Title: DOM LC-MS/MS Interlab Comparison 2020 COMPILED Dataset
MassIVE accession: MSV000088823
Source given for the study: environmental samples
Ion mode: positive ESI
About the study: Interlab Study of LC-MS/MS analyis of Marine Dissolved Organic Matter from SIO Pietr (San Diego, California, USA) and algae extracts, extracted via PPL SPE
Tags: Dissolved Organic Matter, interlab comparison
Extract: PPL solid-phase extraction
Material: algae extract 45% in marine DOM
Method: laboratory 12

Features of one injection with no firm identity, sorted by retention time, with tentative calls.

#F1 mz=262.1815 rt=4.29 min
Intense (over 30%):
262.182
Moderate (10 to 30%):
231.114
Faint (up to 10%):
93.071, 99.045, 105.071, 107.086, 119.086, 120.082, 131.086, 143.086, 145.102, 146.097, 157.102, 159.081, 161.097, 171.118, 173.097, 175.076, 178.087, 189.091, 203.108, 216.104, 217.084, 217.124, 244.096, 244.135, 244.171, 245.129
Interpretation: Ion formula C16H24NO2+; adduct and structure open. Estimated probability 0.97.
Peak formulas, by exact mass: 262.182 C16H24NO2+ precursor | 244.171 C16H22NO+ (H2O lost) | 217.124 C14H17O2+ (C2H7N lost) | 203.108 C13H15O2+ (C3H9N lost) | 178.087 C10H12NO2+ (C6H12 lost) | 175.076 C11H11O2+ (C5H13N lost) | 173.097 C12H13O+ (C4H11NO lost) | 171.118 C13H15+ (C3H9NO2 lost) | 161.097 C11H13O+ (C5H11NO lost) | 159.081 C11H11O+ (C5H13NO lost) | 157.102 C12H13+ (C4H11NO2 lost) | 146.097 C10H12N+ (C6H12O2 lost) | 145.102 C11H13+ (C5H11NO2 lost) | 143.086 C11H11+ (C5H13NO2 lost) | 131.086 C10H11+ (C6H13NO2 lost) | 120.082 C8H10N+ (C8H14O2 lost) | 119.086 C9H11+ (C7H13NO2 lost) | 107.086 C8H11+ (C8H13NO2 lost) | 105.071 C8H9+ (C8H15NO2 lost) | 99.045 C5H7O2+ (C11H17N lost) | 93.071 C7H9+ (C9H15NO2 lost)

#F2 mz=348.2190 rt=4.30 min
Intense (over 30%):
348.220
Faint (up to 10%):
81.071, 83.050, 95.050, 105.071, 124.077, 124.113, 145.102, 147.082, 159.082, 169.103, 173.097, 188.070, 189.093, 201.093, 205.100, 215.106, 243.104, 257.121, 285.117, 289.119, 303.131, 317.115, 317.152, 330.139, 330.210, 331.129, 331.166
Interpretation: Ion formula probably C20H30NO4+.

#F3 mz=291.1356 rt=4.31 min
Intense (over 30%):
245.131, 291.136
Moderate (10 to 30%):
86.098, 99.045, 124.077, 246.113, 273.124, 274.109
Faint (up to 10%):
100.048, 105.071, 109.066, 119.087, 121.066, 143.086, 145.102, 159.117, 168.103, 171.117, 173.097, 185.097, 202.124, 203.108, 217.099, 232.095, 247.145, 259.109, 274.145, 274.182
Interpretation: Ion formula C15H19N2O4+; adduct and structure open. Estimated probability 0.99.
Peak formulas, by exact mass: 291.136 C15H19N2O4+ precursor | 274.109 C15H16NO4+ (NH3 lost) | 259.109 C14H15N2O3+ (CH4O lost) | 247.145 C14H19N2O2+ (CO2 lost) | 246.113 C14H16NO3+ (CH3NO lost) | 217.099 C12H13N2O2+ (C3H6O2 lost) | 203.108 C13H15O2+ (C2H4N2O2 lost) | 202.124 C13H16NO+ (C2H3NO3 lost) | 185.097 C13H13O+ (C2H6N2O3 lost) | 173.097 C12H13O+ (C3H6N2O3 lost) | 171.117 C13H15+ (C2H4N2O4 lost) | 168.103 C9H14NO2+ (C6H5NO2 lost) | 159.117 C12H15+ (C3H4N2O4 lost) | 145.102 C11H13+ (C4H6N2O4 lost) | 143.086 C11H11+ (C4H8N2O4 lost) | 124.077 C7H10NO+ (C8H9NO3 lost) | 121.066 C8H9O+ (C7H10N2O3 lost) | 119.087 C9H11+ (C6H8N2O4 lost) | 109.066 C7H9O+ (C8H10N2O3 lost) | 105.071 C8H9+ (C7H10N2O4 lost) | 99.045 C5H7O2+ (C10H12N2O2 lost) | 86.098 C5H12N+

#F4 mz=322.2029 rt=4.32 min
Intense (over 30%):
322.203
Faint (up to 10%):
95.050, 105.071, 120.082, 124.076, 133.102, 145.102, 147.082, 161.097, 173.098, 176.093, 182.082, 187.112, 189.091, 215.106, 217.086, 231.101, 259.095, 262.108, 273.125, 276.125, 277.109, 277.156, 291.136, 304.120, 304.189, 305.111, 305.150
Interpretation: Ion formula probably C18H28NO4+.

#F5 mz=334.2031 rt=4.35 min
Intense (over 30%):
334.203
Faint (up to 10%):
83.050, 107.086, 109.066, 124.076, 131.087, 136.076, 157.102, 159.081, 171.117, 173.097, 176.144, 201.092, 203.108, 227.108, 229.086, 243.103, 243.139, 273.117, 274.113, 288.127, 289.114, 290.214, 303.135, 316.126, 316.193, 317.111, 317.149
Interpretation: Ion formula C19H28NO4+; adduct and structure open. Estimated probability 0.97.
Possible structures for C19H27NO4 [M+H]+ (probability): Drotebanol, COc1ccc2c(c1OC)C13CCN(C)C(C2)C1(O)CCC(O)C3 6% | CC12CCC3C(CCC(=NO)C3(C)C)C1CC(C1=CCOC1=O)O2 4% | CC12CCC3C(C(O)CC4CC(=O)C(=NO)CC43C)C1CCC2=O 3% | none of these 87%
Peak formulas, by exact mass: 334.203 C19H28NO4+ precursor | 316.193 C19H26NO3+ (H2O lost) | 290.214 C18H28NO2+ (CO2 lost) | 243.139 C16H19O2+ (C3H9NO2 lost) | 203.108 C13H15O2+ (C6H13NO2 lost) | 201.092 C13H13O2+ (C6H15NO2 lost) | 176.144 C12H18N+ (C7H10O4 lost) | 173.097 C12H13O+ (C7H15NO3 lost) | 171.117 C13H15+ (C6H13NO4 lost) | 159.081 C11H11O+ (C8H17NO3 lost) | 157.102 C12H13+ (C7H15NO4 lost) | 136.076 C8H10NO+ (C11H18O3 lost) | 131.087 C10H11+ | 124.076 C7H10NO+ | 109.066 C7H9O+ | 107.086 C8H11+ | 83.050 C5H7O+

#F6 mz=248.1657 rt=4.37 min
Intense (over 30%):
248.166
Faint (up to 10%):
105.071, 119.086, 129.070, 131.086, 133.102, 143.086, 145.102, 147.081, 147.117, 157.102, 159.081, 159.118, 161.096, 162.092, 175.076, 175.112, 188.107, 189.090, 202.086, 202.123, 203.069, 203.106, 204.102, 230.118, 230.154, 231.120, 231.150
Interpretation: Ion formula C15H22NO2+; adduct and structure open. Estimated probability 0.93.
Peak formulas, by exact mass: 248.166 C15H22NO2+ precursor | 202.123 C13H16NO+ (C2H6O lost) | 175.112 C12H15O+ (C3H7NO lost) | 175.076 C11H11O2+ (C4H11N lost) | 162.092 C10H12NO+ (C5H10O lost) | 161.096 C11H13O+ (C4H9NO lost) | 159.118 C12H15+ (C3H7NO2 lost) | 159.081 C11H11O+ (C4H11NO lost) | 157.102 C12H13+ (C3H9NO2 lost) | 147.117 C11H15+ (C4H7NO2 lost) | 147.081 C10H11O+ (C5H11NO lost) | 145.102 C11H13+ (C4H9NO2 lost) | 143.086 C11H11+ (C4H11NO2 lost) | 131.086 C10H11+ (C5H11NO2 lost) | 129.070 C10H9+ (C5H13NO2 lost) | 119.086 C9H11+ (C6H11NO2 lost) | 105.071 C8H9+ (C7H13NO2 lost)

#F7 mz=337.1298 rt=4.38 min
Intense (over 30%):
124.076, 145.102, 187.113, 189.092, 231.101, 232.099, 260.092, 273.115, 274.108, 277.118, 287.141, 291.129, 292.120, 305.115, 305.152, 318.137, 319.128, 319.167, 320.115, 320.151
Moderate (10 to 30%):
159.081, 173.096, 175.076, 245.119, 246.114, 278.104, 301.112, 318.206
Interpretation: Mass differences fit C6H10O5 to 175.076. Low-mass fragments fit 145.102 C11H13+.

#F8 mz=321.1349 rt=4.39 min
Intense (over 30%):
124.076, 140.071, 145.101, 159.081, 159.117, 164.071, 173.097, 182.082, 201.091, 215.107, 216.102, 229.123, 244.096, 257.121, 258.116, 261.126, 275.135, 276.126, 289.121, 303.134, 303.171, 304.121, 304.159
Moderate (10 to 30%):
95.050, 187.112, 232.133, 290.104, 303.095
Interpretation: Likely formula C17H20O6 ([M+H]+, ion C17H21O6+).
